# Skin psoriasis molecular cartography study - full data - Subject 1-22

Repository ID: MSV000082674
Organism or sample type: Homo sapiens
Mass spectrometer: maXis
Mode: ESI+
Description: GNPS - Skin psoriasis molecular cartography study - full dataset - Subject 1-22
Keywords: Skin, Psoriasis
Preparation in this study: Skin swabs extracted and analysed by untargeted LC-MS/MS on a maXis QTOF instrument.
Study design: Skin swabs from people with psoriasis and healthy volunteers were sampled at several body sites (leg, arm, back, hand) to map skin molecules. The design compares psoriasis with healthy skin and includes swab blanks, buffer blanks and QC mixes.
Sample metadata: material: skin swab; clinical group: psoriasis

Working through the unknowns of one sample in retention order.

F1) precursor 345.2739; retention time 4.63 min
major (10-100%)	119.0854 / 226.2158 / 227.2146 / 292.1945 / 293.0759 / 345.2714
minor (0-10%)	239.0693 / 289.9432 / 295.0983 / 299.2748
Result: Likely CCCCCCCCCCCC(=O)NCCN(CCO)CC(=O)O or a close isomer (C18H36N2O4, [M+H]+). Estimated probability 0.70.
Peak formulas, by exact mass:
- 345.2714: C18H37N2O4+ (precursor)
- 226.2158: C14H28NO+
- 119.0854: C9H11+
Candidates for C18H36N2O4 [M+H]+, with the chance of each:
- CCCCCCCCCCCC(=O)NCCN(CCO)CC(=O)O 0.70
- not listed 0.30

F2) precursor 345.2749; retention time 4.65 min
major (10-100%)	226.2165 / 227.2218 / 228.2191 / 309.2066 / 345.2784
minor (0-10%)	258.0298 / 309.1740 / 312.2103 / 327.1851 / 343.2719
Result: Ion formula probably C18H37N2O4+. Estimated probability 0.53.
Peak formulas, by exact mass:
- 226.2165: C14H28NO+
Candidates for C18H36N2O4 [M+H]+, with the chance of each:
- CCCCCCCCCCCC(=O)NCCN(CCO)CC(=O)O 0.28
- not listed 0.72

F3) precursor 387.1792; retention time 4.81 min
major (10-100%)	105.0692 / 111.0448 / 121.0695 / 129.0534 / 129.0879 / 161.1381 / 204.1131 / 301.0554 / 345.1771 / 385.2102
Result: C22H27O6+; most likely C22H26O6 as [M+H]+. No structure assigned. Estimated probability 0.81.
Peak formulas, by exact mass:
- 204.1131: C13H16O2+•
- 129.0534: C6H9O3+
- 111.0448: C6H7O2+
- 105.0692: C8H9+
Candidates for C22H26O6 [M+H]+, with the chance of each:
- Cc1ccc(C2OC3COC(c4ccc(C)cc4)OC3C(C(O)CO)O2)cc1 0.46
- Cc1cccc(C2OC3COC(c4cccc(C)c4)OC3C(C(O)CO)O2)c1 0.10
- Cc1ccc(C2OC3COC(c4ccccc4C)OC3C(C(O)CO)O2)cc1 0.10
- Cc1ccccc1C1OC2COC(c3ccccc3C)OC2C(C(O)CO)O1 0.04
- not listed 0.30

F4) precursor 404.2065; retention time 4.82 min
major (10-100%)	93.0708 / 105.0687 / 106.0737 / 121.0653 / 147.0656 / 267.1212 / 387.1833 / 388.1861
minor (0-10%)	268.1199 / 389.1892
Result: Ion formula probably C22H30NO6+. A better scan would help confirm this. Estimated probability 0.79.
Peak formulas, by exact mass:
- 267.1212: C14H19O5+
- 147.0656: C6H11O4+
- 121.0653: C8H9O+
- 105.0687: C8H9+
- 93.0708: C7H9+
Candidates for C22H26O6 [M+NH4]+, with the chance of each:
- Cc1ccc(C2OC3COC(c4ccc(C)cc4)OC3C(C(O)CO)O2)cc1 0.11
- not listed 0.89

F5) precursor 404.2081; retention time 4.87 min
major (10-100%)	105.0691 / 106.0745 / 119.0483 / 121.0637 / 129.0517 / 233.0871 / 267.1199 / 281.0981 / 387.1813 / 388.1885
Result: Ion formula probably C22H30NO6+. A better scan would help confirm this. Estimated probability 0.79.
Peak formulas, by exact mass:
- 388.1885: C22H28O6+•
- 387.1813: C22H27O6+
- 121.0637: C8H9O+
- 119.0483: C8H7O+
- 105.0691: C8H9+
Candidates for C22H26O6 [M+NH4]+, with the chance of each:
- Cc1ccc(C2OC3COC(c4ccc(C)cc4)OC3C(C(O)CO)O2)cc1 0.11
- not listed 0.89

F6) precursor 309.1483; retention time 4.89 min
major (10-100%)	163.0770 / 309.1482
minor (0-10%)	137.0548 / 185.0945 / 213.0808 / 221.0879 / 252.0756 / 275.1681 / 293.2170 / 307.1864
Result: Ion formula probably C20H21O3+.

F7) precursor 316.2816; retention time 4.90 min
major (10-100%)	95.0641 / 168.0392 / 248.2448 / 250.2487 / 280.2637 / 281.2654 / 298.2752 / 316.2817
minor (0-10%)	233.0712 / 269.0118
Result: C18H38NO3+; most likely C18H37NO3 as [M+H]+. No structure assigned. A better scan would help confirm this. Estimated probability 0.75.
Peak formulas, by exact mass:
- 316.2817: C18H38NO3+ (precursor)
- 298.2752: C18H36NO2+
- 280.2637: C18H34NO+

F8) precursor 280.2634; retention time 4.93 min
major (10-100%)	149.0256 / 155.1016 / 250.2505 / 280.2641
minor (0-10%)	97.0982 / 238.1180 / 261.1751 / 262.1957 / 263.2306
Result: Ion formula probably C18H34NO+.

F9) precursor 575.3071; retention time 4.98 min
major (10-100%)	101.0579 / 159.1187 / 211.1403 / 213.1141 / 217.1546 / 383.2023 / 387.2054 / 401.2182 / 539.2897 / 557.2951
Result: Ion formula C28H47O12+; adduct and structure open. A better scan would help confirm this. Much of the strong signal is not assigned to this ion.

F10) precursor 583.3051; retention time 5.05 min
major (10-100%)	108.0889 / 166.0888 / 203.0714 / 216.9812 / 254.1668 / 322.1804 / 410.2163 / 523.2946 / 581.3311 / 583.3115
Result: Ion formula probably C28H48NaO11+. Another ion of the same compound would help confirm this.

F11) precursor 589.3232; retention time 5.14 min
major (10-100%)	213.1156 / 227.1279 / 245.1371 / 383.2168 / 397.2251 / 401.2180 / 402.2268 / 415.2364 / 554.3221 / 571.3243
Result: Ion formula C29H49O12+; adduct and structure open. A better scan would help confirm this.

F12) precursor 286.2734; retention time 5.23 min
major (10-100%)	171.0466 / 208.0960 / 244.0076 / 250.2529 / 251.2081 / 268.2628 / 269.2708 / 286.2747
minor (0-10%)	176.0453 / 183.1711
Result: C17H36NO2+; most likely C17H35NO2 as [M+H]+. No structure assigned. A better scan would help confirm this. Estimated probability 0.88.
Peak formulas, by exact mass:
- 286.2747: C17H36NO2+ (precursor)
- 268.2628: C17H34NO+
- 250.2529: C17H32N+

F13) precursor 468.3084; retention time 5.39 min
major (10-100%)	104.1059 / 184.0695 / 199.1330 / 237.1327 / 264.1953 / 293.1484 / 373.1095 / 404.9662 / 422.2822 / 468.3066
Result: Ion formula probably C22H47NO7P+.

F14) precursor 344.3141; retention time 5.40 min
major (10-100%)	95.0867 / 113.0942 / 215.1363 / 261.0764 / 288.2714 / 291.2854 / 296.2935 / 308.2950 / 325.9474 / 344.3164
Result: Ion formula probably C20H42NO3+. Much of the strong signal is not assigned to this ion.

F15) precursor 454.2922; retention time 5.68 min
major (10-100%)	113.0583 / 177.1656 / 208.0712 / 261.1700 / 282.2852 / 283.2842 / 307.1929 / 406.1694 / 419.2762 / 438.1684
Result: Ion formula probably C21H45NO7P+.

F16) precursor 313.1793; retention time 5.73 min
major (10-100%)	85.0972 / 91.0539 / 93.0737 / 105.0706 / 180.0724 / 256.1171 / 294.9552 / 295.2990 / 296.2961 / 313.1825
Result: By mass alone: 105.0706 C8H9+, 91.0539 C7H7+. Possible markers: 91.0539 (benzyl or tropylium). No formula scored well. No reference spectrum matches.

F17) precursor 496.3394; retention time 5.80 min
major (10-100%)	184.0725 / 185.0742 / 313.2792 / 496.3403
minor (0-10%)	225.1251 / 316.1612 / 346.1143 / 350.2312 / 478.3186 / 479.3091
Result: Ion formula probably C24H51NO7P+. A better scan would help confirm this. Estimated probability 0.89.
Peak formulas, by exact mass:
- 496.3403: C24H51NO7P+ (precursor)
- 479.3091: C24H48O7P+
- 225.1251: C9H22O4P+
- 184.0725: C5H15NO4P+

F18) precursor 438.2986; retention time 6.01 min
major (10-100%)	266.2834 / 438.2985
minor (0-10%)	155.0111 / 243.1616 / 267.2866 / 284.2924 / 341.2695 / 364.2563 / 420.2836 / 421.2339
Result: Tentatively the lipid LPE O-16:1 (C21H44NO6P, [M+H]+).

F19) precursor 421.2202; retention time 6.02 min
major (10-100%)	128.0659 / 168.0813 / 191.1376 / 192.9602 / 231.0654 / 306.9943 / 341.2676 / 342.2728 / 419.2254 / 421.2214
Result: Ion formula C18H38NaO7S+; adduct and structure open. A better scan would help confirm this.

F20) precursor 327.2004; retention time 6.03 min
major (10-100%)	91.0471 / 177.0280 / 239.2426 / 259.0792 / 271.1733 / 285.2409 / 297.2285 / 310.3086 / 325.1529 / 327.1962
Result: Ion formula probably C18H31O3S+. A better scan would help confirm this.

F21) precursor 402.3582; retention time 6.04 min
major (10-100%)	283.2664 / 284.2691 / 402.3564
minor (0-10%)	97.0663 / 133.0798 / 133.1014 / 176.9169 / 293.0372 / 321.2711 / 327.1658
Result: Ion formula C23H48NO4+; adduct and structure open. A better scan would help confirm this.

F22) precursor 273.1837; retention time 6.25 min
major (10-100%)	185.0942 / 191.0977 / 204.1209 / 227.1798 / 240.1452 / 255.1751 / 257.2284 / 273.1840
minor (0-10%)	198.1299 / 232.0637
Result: Tentatively Galaxolidone, CC1COC(=O)c2cc3c(cc21)C(C)(C)C(C)C3(C)C (C18H24O2, [M+H]+).

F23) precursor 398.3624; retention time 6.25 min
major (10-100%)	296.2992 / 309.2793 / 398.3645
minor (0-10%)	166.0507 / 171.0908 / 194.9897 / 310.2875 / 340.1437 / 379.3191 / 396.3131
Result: Ion formula C24H48NO3+; adduct and structure open. A better scan would help confirm this. Estimated probability 0.91.
Peak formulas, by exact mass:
- 398.3645: C24H48NO3+ (precursor)
- 309.2793: C20H37O2+

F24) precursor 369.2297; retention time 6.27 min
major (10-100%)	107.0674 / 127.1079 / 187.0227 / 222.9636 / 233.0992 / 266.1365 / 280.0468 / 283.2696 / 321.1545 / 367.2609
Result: Ion formula probably C17H37O6S+. A better scan would help confirm this. Much of the strong signal is not assigned to this ion.

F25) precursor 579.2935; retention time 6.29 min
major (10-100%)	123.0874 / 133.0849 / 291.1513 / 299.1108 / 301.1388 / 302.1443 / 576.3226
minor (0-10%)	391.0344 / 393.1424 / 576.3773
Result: Ion formula probably C32H44NaO8+. A better scan would help confirm this. Estimated probability 0.78.
Peak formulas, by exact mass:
- 301.1388: C16H22NaO4+

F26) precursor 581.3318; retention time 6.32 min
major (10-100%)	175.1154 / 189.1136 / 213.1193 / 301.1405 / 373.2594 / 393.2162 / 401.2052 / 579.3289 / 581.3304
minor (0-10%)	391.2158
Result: Ion formula probably C29H50NaO10+. Another ion of the same compound would help confirm this.

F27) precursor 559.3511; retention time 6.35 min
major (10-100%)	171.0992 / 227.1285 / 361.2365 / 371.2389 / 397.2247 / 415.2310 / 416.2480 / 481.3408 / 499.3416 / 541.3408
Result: Ion formula probably C29H51O10+. A better scan would help confirm this.

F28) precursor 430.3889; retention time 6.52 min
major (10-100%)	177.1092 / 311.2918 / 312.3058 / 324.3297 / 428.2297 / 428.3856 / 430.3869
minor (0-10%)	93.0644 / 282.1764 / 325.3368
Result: Ion formula probably C25H52NO4+. Estimated probability 0.64.
Peak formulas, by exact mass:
- 430.3869: C25H52NO4+ (precursor)
- 311.2918: C20H39O2+

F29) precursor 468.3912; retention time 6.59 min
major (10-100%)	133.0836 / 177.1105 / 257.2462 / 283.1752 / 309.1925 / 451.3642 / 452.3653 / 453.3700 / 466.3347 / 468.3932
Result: Ion formula probably C24H54NO7+. A better scan would help confirm this. Estimated probability 0.74.
Peak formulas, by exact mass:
- 468.3932: C24H54NO7+ (precursor)
- 451.3642: C24H51O7+
- 283.1752: C12H27O7+
- 257.2462: C16H33O2+
Candidates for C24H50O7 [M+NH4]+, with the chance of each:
- Hexaethylene glycol monododecyl ether, CCCCCCCCCCCCOCCOCCOCCOCCOCCOCCO 0.24
- not listed 0.76

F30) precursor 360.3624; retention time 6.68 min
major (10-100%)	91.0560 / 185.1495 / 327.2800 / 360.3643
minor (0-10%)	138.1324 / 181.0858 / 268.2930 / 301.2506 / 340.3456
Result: Ion formula probably C25H46N+.

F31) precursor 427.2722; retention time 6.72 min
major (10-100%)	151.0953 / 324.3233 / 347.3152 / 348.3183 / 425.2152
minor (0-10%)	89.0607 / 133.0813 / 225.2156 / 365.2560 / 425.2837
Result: Tentatively 2-[2-(2-tetradecoxyethoxy)ethoxy]ethyl hydrogen sulfate, CCCCCCCCCCCCCCOCCOCCOCCOS(=O)(=O)O or a related isomer (C20H42O7S, [M+H]+). A better scan would help confirm this. Estimated probability 0.64.
Peak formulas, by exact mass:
- 347.3152: C20H43O4+
- 151.0953: C6H15O4+
- 89.0607: C4H9O2+
Candidates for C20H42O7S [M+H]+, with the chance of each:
- 2-[2-(2-tetradecoxyethoxy)ethoxy]ethyl hydrogen sulfate, CCCCCCCCCCCCCCOCCOCCOCCOS(=O)(=O)O 0.64
- not listed 0.36

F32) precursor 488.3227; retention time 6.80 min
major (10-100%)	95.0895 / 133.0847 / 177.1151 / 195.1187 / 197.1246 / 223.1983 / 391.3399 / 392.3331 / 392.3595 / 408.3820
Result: Tentatively CCCCCCCCCCCCCCOCCOCCOCCOCCOS(=O)(=O)O or a related isomer (C22H46O8S, [M+NH4]+). Class: Organic sulfuric acids and derivatives. A better scan would help confirm this. Estimated probability 0.55.
Peak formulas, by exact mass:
- 391.3399: C22H47O5+
- 195.1187: C12H19S+
- 177.1151: C11H15NO+•
- 133.0847: C6H13O3+
Candidates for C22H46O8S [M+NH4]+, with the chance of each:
- CCCCCCCCCCCCCCOCCOCCOCCOCCOS(=O)(=O)O 0.55
- not listed 0.45

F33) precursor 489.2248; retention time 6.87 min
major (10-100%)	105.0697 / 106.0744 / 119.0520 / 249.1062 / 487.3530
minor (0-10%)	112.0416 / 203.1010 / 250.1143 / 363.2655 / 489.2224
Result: Ion formula probably C30H33O6+. Another ion of the same compound would help confirm this. Estimated probability 0.81.
Peak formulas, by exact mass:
- 489.2224: C30H33O6+ (precursor)
- 105.0697: C8H9+

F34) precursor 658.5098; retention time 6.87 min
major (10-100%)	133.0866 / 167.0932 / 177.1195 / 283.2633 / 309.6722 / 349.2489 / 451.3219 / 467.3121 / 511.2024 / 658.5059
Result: Ion formula probably C33H72NO11+. A better scan would help confirm this.
